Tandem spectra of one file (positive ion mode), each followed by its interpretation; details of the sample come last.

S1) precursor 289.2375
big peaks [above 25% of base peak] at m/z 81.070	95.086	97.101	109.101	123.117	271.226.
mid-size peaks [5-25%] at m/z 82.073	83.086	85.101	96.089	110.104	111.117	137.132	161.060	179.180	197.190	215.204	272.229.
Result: Probably MG 13:0, C16H32O4, as [M+H]+. It comes off at 365 s.
Assigned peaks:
- 271.226: C16H31O3+
- 197.190: C13H25O+
- 179.180: C13H23+
- 137.132: C10H17+
- 111.117: C8H15+
- 109.101: C8H13+
- 97.101: C7H13+
- 95.086: C7H11+
- 85.101: C6H13+
- 83.086: C6H11+
- 81.070: C6H9+

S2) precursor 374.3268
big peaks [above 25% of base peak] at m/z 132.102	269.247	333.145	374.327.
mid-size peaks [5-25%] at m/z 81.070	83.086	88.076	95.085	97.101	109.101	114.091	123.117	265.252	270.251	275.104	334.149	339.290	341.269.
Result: Tentative composition C21H44NO4+. It comes off at 359 s.
Assigned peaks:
- 374.327: C21H44NO4+ precursor
- 339.290: C21H39O3+
- 269.247: C17H33O2+
- 265.252: C18H33O+
- 132.102: C6H14NO2+
- 114.091: C6H12NO+
- 109.101: C8H13+
- 97.101: C7H13+
- 95.085: C7H11+
- 88.076: C4H10NO+
- 83.086: C6H11+
- 81.070: C6H9+

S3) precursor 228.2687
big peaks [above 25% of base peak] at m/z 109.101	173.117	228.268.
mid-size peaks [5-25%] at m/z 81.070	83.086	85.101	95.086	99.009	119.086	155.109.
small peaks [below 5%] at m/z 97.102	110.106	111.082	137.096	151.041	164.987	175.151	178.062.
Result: The ion is C15H34N+. It comes off at 352 s.

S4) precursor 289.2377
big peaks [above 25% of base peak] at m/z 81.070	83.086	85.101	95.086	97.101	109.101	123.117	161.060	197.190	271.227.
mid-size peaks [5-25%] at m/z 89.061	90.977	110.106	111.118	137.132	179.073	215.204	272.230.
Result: Probably MG 13:0, C16H32O4, as [M+H]+. It comes off at 371 s.
Assigned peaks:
- 271.227: C16H31O3+
- 197.190: C13H25O+
- 137.132: C10H17+
- 109.101: C8H13+
- 97.101: C7H13+
- 95.086: C7H11+
- 85.101: C6H13+
- 83.086: C6H11+
- 81.070: C6H9+

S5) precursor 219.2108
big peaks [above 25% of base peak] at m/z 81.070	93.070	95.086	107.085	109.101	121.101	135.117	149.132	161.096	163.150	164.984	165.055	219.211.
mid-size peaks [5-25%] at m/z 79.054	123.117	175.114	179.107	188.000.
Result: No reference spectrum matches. Formula: undetermined. By mass alone: 109.101 C8H13+, 107.085 C8H11+, 95.086 C7H11+, 93.070 C7H9+, 81.070 C6H9+, 79.054 C6H7+. It comes off at 366 s.

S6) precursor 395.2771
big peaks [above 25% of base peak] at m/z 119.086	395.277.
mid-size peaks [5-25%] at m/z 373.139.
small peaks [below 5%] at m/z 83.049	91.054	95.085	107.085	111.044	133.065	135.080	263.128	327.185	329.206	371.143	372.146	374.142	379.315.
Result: Tentatively the lipid MG 18:1;O (C21H40O5, [M+Na]+). This ion alone may not settle the call. It comes off at 375 s.
Assigned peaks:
- 395.277: C21H40NaO5+ precursor
- 135.080: C9H11O+
- 119.086: C9H11+

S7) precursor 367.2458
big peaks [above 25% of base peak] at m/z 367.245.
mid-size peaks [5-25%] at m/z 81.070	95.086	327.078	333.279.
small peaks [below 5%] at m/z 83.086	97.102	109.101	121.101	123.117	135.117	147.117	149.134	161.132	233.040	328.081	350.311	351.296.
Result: Tentative composition C19H36NaO5+. This scan alone may not settle the call. It comes off at 353 s.

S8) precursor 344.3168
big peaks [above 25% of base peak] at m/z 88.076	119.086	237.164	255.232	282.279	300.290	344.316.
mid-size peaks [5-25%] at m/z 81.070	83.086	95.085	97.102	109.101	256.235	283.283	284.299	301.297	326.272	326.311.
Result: Tentative composition C20H42NO3+. It comes off at 363 s.
Assigned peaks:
- 344.316: C20H42NO3+ precursor
- 300.290: C18H38NO2+
- 282.279: C18H36NO+
- 255.232: C16H31O2+
- 119.086: C9H11+
- 109.101: C8H13+
- 97.102: C7H13+
- 95.085: C7H11+
- 88.076: C4H10NO+
- 83.086: C6H11+
- 81.070: C6H9+

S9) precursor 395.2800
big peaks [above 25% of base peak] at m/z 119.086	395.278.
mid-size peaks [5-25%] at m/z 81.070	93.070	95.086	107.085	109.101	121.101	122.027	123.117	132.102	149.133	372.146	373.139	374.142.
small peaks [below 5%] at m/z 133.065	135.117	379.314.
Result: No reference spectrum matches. Formula: undetermined. By mass alone: 119.086 C9H11+, 109.101 C8H13+, 107.085 C8H11+, 95.086 C7H11+, 93.070 C7H9+, 81.070 C6H9+. It comes off at 363 s.

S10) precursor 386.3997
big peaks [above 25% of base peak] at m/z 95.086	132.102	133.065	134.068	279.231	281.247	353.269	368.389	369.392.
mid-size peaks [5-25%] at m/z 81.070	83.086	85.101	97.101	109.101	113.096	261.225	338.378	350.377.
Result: Tentative composition C24H52NO2+. This scan alone may not settle the call. It comes off at 355 s.
Assigned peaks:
- 368.389: C24H50NO+
- 350.377: C24H48N+
- 338.378: C23H48N+
- 132.102: C6H14NO2+
- 113.096: C7H13O+
- 109.101: C8H13+
- 97.101: C7H13+
- 95.086: C7H11+
- 85.101: C6H13+
- 83.086: C6H11+
- 81.070: C6H9+

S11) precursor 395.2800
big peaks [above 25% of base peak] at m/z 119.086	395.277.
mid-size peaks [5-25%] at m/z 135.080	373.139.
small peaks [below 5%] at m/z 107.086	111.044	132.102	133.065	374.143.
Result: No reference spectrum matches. Candidate ion formulas, none certain: C23H39O5+ (68% of fragment height). By mass alone: 119.086 C9H11+. It comes off at 369 s.

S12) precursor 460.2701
big peaks [above 25% of base peak] at m/z 119.086.
mid-size peaks [5-25%] at m/z 107.085	120.089	135.080.
small peaks [below 5%] at m/z 91.054	111.044	129.054	136.084	281.139	415.213.
Result: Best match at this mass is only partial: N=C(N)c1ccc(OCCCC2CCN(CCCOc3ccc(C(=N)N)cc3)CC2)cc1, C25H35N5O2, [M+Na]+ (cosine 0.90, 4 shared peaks). Formula: undetermined. By mass alone: 119.086 C9H11+, 107.085 C8H11+. It comes off at 354 s.

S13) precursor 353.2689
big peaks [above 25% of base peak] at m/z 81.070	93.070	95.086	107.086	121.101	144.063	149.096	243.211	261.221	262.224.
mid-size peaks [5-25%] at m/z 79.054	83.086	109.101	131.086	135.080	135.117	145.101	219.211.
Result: Tentatively the lipid MG 18:3 (C21H36O4, [M+H]+). It comes off at 359 s.
Assigned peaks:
- 261.221: C18H29O+
- 243.211: C18H27+
- 219.211: C16H27+
- 149.096: C10H13O+
- 145.101: C11H13+
- 135.080: C9H11O+
- 131.086: C10H11+
- 109.101: C8H13+
- 107.086: C8H11+
- 95.086: C7H11+
- 93.070: C7H9+
- 83.086: C6H11+
- 81.070: C6H9+
- 79.054: C6H7+

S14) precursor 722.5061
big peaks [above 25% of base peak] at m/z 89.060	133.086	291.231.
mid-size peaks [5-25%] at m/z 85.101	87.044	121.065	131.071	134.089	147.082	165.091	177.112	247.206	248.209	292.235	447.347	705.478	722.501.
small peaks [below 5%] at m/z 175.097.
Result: Tentatively CCCCCCCCCc1ccc(OCCOCCOCCOCCOCCOCCOCCOCCOCCOCCOCCO)cc1 or a related isomer (C37H68O12, [M+NH4]+). It comes off at 374 s.
Assigned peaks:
- 722.501: C37H72NO12+ precursor
- 705.478: C37H69O12+
- 291.231: C19H31O2+
- 247.206: C17H27O+
- 177.112: C8H17O4+
- 175.097: C8H15O4+
- 165.091: C10H13O2+
- 133.086: C6H13O3+
- 131.071: C6H11O3+
- 121.065: C8H9O+
- 89.060: C4H9O2+
- 87.044: C4H7O2+
- 85.101: C6H13+
Ranked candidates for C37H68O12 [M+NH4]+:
- CCCCCCCCCc1ccc(OCCOCCOCCOCCOCCOCCOCCOCCOCCOCCOCCO)cc1, p=0.37
- CCCCCCC(C)(C)c1ccc(OCCOCCOCCOCCOCCOCCOCCOCCOCCOCCOCCO)cc1, p=0.11
- CCC(C)CCC(CC)c1ccc(OCCOCCOCCOCCOCCOCCOCCOCCOCCOCCOCCO)cc1, p=0.06
- not listed, p=0.46

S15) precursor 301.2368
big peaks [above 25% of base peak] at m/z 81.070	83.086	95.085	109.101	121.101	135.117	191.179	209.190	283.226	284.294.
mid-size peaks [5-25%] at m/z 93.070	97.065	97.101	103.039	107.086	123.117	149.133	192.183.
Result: Tentatively the lipid MG 14:1 (C17H32O4, [M+H]+). It comes off at 361 s.
Assigned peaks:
- 283.226: C17H31O3+
- 209.190: C14H25O+
- 191.179: C14H23+
- 109.101: C8H13+
- 107.086: C8H11+
- 103.039: C4H7O3+
- 97.101: C7H13+
- 97.065: C6H9O+
- 95.085: C7H11+
- 93.070: C7H9+
- 83.086: C6H11+
- 81.070: C6H9+

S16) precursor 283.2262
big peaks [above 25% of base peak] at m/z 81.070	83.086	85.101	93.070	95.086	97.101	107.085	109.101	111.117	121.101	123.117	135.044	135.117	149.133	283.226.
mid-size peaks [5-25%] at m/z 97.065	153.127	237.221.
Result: The ion is C17H31O3+. This scan alone may not settle the call. It comes off at 370 s.
Assigned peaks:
- 283.226: C17H31O3+ precursor
- 237.221: C16H29O+
- 153.127: C10H17O+
- 111.117: C8H15+
- 109.101: C8H13+
- 107.085: C8H11+
- 97.101: C7H13+
- 97.065: C6H9O+
- 95.086: C7H11+
- 93.070: C7H9+
- 85.101: C6H13+
- 83.086: C6H11+
- 81.070: C6H9+

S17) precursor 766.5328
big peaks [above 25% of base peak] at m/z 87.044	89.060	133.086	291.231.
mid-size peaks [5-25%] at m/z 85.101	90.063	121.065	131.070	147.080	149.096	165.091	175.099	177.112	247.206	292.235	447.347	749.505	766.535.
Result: Tentatively CCCCCCCCCc1ccc(OCCOCCOCCOCCOCCOCCOCCOCCOCCOCCOCCOCCO)cc1 or a related isomer (C39H72O13, [M+NH4]+). It comes off at 374 s.
Assigned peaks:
- 766.535: C39H76NO13+ precursor
- 749.505: C39H73O13+
- 291.231: C19H31O2+
- 247.206: C17H27O+
- 177.112: C8H17O4+
- 165.091: C10H13O2+
- 149.096: C10H13O+
- 147.080: C10H11O+
- 133.086: C6H13O3+
- 131.070: C6H11O3+
- 121.065: C8H9O+
- 89.060: C4H9O2+
- 87.044: C4H7O2+
- 85.101: C6H13+
Ranked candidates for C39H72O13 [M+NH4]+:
- CCCCCCCCCc1ccc(OCCOCCOCCOCCOCCOCCOCCOCCOCCOCCOCCOCCO)cc1, p=0.33
- CCCCCCC(C)(C)c1ccc(OCCOCCOCCOCCOCCOCCOCCOCCOCCOCCOCCOCCO)cc1, p=0.04
- not listed, p=0.63

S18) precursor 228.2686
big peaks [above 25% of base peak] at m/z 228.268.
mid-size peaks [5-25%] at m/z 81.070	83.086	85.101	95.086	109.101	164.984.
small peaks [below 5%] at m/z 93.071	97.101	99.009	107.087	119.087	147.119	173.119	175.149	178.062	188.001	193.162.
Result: The ion is C15H34N+. It comes off at 364 s.

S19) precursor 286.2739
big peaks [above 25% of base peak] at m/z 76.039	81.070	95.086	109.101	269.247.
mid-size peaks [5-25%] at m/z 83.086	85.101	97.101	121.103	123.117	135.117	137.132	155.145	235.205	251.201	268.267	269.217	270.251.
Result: Likely Pentadecanoyl Ethanolamide, CCCCCCCCCCCCCCC(=O)NCCO or a close isomer (C17H35NO2, [M+H]+). It comes off at 370 s.
Assigned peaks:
- 269.247: C17H33O2+
- 137.132: C10H17+
- 109.101: C8H13+
- 97.101: C7H13+
- 95.086: C7H11+
- 85.101: C6H13+
- 83.086: C6H11+
- 81.070: C6H9+
- 76.039: C2H6NO2+
Ranked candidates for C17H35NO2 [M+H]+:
- Pentadecanoyl Ethanolamide, CCCCCCCCCCCCCCC(=O)NCCO, p=0.10
- not listed, p=0.90

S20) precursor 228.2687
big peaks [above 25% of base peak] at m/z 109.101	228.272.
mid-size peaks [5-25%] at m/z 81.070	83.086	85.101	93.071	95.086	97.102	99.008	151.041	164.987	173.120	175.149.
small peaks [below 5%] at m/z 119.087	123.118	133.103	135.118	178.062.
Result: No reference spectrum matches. Candidate ion formulas, none certain: C15H34N+ (45% of fragment height). By mass alone: 85.101 C6H13+. It comes off at 358 s.

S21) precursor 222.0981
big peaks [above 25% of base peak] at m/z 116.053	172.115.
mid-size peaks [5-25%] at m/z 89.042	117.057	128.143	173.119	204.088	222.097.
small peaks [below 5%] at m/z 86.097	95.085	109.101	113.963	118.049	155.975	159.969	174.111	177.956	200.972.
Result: Tentative composition C9H20NOS2+. This spectrum alone may not be enough to confirm it. It comes off at 355 s.
Assigned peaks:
- 222.097: C9H20NOS2+ precursor
- 204.088: C9H18NS2+
- 172.115: C9H18NS+
- 128.143: C8H18N+
- 116.053: C5H10NS+
- 89.042: C4H9S+
Ranked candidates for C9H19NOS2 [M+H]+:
- hydroxy N,N-dibutylcarbamodithioate, CCCCN(CCCC)C(=S)SO, p=0.42
- not listed, p=0.58

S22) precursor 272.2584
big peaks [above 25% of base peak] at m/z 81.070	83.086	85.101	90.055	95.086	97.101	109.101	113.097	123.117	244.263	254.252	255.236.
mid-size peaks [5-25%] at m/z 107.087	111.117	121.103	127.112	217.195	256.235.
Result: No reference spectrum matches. Formula: undetermined. Precursor loses CO to 244.263. By mass alone: 111.117 C8H15+, 97.101 C7H13+, 90.055 C3H8NO2+, 85.101 C6H13+, 83.086 C6H11+. It comes off at 364 s.

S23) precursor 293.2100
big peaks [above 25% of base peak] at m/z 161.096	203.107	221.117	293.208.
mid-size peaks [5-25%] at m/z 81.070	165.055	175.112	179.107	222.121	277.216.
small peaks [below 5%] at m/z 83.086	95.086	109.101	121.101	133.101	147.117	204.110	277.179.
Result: Tentative composition C16H30NaO3+. This ion alone may not settle the call. Much of the strong signal is not assigned to this ion. It comes off at 360 s.

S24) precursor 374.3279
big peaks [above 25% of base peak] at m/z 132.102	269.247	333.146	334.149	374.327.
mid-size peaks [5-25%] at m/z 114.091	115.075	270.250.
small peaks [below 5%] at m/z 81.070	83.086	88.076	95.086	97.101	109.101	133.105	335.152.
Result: Tentative composition C21H44NO4+. Much of the strong signal is not assigned to this ion. It comes off at 364 s.

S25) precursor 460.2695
big peaks [above 25% of base peak] at m/z 119.086.
mid-size peaks [5-25%] at m/z 107.086	120.089	133.065	135.080.
small peaks [below 5%] at m/z 129.056	136.085	201.115	281.143	393.269	415.213	421.183.
Result: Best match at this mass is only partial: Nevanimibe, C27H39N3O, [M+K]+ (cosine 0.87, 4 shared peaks). Formula: undetermined. By mass alone: 119.086 C9H11+, 107.086 C8H11+. It comes off at 360 s.

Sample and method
Listed for the study as a whole: Homo sapiens, Propionibacterium acnes
MS platform: Q Exactive
Preparation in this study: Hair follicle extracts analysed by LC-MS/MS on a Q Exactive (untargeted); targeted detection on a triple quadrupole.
Project: hair follicles propimycin detection
